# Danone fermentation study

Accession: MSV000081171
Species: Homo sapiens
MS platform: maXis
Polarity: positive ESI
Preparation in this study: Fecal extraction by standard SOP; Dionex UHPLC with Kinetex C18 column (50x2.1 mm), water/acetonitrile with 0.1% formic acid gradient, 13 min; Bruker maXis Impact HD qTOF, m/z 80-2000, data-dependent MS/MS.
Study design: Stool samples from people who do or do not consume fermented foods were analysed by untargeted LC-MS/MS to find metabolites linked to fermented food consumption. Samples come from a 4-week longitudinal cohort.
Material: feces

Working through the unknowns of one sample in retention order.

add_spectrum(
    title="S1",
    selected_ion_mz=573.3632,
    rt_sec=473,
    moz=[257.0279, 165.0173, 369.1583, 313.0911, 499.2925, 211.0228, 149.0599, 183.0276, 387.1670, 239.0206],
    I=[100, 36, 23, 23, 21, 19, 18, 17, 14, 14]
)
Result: Ion C30H53O10+, likely [M+H]+ of C30H52O10; structure open.
Annotated peaks: 313.0911 C14H17O8+ | 257.0279 C10H9O8+ | 211.0228 C9H7O6+ | 183.0276 C8H7O5+ | 165.0173 C8H5O4+ | 149.0599 C9H9O2+

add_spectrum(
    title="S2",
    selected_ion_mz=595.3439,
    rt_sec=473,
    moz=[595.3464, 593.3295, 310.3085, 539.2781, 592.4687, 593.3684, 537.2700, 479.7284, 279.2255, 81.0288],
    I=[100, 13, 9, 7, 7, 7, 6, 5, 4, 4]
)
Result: Best ion formula, uncertain: C30H52NaO10+. This ion alone may not settle the call.

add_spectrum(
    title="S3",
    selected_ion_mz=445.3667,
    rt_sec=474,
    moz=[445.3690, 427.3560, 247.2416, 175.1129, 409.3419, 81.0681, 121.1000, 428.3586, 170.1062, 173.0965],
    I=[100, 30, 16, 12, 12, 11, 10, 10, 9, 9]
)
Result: Ion formula C29H49O3+; adduct and structure open.

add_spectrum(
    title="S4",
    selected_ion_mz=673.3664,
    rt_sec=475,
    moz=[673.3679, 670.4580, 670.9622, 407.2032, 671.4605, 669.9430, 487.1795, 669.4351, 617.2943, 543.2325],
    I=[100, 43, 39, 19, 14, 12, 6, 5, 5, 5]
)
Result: Best ion formula, uncertain: C39H54NaO8+. This ion alone may not settle the call.

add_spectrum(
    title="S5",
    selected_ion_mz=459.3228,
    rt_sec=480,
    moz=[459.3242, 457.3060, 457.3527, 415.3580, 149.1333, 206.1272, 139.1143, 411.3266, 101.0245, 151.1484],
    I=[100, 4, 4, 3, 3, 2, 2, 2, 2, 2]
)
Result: Ion formula C30H44NaO2+; adduct and structure open. This ion alone may not settle the call.

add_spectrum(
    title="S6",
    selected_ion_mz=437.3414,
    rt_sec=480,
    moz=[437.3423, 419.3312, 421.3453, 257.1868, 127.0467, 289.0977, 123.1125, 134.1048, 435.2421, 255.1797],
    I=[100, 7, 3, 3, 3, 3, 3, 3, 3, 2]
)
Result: Best ion formula, uncertain: C30H45O2+.

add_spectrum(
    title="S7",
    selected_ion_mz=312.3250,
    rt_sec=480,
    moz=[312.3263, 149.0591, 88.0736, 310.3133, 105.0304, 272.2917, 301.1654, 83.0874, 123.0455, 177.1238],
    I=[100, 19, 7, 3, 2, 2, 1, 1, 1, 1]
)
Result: Ion formula C20H42NO+; adduct and structure open. This scan alone may not settle the call.

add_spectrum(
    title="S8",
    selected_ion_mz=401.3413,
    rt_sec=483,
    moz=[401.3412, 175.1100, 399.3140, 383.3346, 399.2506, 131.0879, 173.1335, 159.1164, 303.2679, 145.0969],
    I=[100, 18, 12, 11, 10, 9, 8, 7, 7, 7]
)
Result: Ion formula C27H45O2+; adduct and structure open.

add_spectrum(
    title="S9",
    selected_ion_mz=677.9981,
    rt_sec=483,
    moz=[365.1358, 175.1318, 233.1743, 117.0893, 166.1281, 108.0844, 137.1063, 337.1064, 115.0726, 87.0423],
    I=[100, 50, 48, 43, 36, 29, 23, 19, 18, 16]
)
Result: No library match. Formula: undetermined. Low-mass fragments fit 137.1063 C8H13N2+.

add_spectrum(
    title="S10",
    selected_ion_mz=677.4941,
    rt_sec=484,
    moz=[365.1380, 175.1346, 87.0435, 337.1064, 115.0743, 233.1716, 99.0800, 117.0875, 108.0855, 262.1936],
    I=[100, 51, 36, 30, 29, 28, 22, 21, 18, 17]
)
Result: Best ion formula, uncertain: C40H69O8+. This scan alone may not settle the call.

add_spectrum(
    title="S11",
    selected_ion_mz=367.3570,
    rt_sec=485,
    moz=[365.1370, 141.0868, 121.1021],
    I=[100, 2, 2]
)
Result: Best ion formula, uncertain: C24H47O2+. Some main peaks are unassigned, so the spectrum may be mixed.

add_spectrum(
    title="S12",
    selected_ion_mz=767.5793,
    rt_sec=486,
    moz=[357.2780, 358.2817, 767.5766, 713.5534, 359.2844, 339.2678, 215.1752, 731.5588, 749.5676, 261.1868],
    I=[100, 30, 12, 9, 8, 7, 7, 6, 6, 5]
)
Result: Tentatively CC(CCC(=O)OC(=O)CCC(C)C1CCC2C3C(O)CC4CC(O)CCC4(C)C3CCC12C)C1CCC2C3C(O)CC4CC(O)CCC4(C)C3CCC12C or a related isomer (C48H78O7, [M+H]+). This scan alone may not settle the call.
Annotated peaks: 767.5766 C48H79O7+ precursor | 749.5676 C48H77O6+ loss of H2O | 731.5588 C48H75O5+ loss of 2 H2O | 713.5534 C48H73O4+ loss of 3 H2O | 357.2780 C24H37O2+ | 339.2678 C24H35O+

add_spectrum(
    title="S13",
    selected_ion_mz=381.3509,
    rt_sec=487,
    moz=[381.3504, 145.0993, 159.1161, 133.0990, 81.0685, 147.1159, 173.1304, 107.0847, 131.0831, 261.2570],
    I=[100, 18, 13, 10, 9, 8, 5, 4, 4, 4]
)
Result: Ion C28H45+, likely [M+H-2H2O]+ of C28H48O2; structure open.

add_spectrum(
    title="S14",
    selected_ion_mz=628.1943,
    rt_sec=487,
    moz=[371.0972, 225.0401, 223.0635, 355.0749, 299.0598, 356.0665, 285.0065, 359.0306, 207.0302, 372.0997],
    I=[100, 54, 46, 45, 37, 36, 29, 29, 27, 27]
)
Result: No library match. Formula: undetermined.

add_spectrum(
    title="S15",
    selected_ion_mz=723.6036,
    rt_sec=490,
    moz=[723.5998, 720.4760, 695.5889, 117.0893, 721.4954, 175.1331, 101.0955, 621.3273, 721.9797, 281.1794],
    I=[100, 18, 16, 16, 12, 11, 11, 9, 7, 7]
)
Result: Best ion formula, uncertain: C44H80N2NaO4+. This ion alone may not settle the call.

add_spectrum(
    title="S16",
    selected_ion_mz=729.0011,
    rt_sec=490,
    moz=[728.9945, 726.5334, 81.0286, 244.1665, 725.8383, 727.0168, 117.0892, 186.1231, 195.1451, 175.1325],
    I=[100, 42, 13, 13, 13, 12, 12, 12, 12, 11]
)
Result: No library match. Formula: undetermined.

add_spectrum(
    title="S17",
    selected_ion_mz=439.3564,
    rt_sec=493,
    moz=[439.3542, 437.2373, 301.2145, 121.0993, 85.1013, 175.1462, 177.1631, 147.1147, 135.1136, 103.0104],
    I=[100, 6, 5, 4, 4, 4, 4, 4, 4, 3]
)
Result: Best ion formula, uncertain: C30H47O2+.

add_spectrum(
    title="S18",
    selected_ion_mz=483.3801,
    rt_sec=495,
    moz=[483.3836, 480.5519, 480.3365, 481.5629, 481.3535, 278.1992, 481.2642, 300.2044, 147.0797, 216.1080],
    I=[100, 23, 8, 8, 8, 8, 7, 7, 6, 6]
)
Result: Best ion formula, uncertain: C32H51O3+. This scan alone may not settle the call.

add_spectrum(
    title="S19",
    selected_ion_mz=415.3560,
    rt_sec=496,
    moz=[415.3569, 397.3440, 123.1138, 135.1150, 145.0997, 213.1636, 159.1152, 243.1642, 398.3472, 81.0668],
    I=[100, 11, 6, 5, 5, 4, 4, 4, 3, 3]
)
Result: Ion formula C28H47O2+; adduct and structure open.

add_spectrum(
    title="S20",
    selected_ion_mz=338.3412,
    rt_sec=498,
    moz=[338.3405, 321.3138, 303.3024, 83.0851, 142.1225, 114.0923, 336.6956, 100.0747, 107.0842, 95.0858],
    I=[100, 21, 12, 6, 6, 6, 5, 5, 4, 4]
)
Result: Likely the lipid FA 22:1 amide (C22H43NO, [M+H]+).

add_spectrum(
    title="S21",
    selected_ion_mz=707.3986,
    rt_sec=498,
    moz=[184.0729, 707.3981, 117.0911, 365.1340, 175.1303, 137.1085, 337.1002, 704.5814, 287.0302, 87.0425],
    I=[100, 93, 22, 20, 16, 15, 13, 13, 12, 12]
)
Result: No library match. Formula: undetermined. Low-mass fragments fit 117.0911 C6H13O2+.

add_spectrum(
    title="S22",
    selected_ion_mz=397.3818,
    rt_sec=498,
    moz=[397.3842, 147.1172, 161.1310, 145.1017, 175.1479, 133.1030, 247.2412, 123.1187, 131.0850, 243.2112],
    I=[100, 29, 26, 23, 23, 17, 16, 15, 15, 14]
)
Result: Best ion formula, uncertain: C29H49+.

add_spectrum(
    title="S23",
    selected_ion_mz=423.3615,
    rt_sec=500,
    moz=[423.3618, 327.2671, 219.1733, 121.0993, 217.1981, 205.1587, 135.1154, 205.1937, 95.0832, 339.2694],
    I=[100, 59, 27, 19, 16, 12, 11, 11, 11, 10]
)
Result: Ion C30H47O+, likely [M+H]+ of C30H46O; structure open.
Annotated peaks: 423.3618 C30H47O+ precursor | 339.2694 C24H35O+ loss of C6H12 | 327.2671 C23H35O+ loss of C7H12 | 219.1733 C15H23O+ | 205.1937 C15H25+ | 205.1587 C14H21O+

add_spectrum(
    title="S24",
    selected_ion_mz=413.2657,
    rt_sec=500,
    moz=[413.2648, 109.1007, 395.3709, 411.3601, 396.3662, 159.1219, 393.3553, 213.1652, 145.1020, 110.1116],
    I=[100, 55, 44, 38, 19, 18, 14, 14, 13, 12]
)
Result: Best ion formula, uncertain: C24H38NaO4+.

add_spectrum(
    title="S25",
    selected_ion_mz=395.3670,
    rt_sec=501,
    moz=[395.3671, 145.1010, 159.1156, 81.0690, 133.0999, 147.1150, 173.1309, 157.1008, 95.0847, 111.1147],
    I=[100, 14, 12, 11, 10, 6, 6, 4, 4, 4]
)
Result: Best ion formula, uncertain: C29H47+.
Ranked candidates: Ikshusterol, CCC(CCC(C)C1CCC2C3C(O)C=C4CC(O)CCC4(C)C3CCC12C)C(C)C as [M+H-2H2O]+ (19%) | Stigmast-4-ene-3,6-diol, CCC(CCC(C)C1CCC2C3CC(O)C4=CC(O)CCC4(C)C3CCC12C)C(C)C as [M+H-2H2O]+ (4%) | CCC(CCC(C)C1CCC2C3C=CC4=CC=CCC4(C)C3CCC12C)C(C)C as [M+H]+ (4%) | none of these (73%)
Annotated peaks: 395.3671 C29H47+ precursor | 157.1008 C12H13+ | 145.1010 C11H13+ | 95.0847 C7H11+ | 81.0690 C6H9+

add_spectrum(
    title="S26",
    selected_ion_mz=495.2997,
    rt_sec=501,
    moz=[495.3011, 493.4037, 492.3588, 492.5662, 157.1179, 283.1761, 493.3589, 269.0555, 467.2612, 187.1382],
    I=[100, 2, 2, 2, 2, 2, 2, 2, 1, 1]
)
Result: Ion formula C29H45NaO3P+; adduct and structure open. This ion alone may not settle the call.

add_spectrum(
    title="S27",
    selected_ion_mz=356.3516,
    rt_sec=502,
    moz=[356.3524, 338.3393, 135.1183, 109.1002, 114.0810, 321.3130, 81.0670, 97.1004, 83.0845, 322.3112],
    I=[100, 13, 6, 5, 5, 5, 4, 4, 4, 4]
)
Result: Ion formula C22H46NO2+; adduct and structure open.

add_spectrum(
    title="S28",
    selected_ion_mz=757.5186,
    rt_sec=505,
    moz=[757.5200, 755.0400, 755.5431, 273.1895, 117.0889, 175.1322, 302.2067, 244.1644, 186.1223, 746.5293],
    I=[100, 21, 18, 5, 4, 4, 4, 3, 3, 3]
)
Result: Best ion formula, uncertain: C41H75NO9P+. The selected precursor is its M+1 isotope peak.

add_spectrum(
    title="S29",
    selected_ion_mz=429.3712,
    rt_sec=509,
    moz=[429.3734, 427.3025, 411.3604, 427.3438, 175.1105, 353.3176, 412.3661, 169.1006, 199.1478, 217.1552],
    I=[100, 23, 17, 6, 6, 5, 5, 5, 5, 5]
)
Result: Ion formula C29H49O2+; adduct and structure open. This scan alone may not settle the call.

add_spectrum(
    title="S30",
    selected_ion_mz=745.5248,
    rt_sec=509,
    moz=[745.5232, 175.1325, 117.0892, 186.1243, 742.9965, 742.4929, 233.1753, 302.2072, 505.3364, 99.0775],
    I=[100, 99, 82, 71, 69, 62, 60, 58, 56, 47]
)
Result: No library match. Formula: undetermined.
